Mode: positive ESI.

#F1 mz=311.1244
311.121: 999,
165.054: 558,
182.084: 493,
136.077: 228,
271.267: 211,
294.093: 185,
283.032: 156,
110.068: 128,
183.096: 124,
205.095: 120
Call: Likely Glutamyltyrosine, NC(CCC(=O)NC(Cc1ccc(O)cc1)C(=O)O)C(=O)O or a close isomer (C14H18N2O6, [M+H]+). RT = 51 s

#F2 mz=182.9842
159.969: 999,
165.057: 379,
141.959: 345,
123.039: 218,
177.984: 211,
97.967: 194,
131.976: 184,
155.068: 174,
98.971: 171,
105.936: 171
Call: Reads as inorganic or metal-containing ion. Estimated probability 0.80. RT = 47 s

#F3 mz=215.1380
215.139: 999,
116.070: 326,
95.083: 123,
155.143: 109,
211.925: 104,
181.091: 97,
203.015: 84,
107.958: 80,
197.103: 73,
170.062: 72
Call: Tentative composition C10H19N2O3+. A better scan would help confirm this. RT = 47 s

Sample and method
Acquired on: maXis
Run type: blank
Dataset: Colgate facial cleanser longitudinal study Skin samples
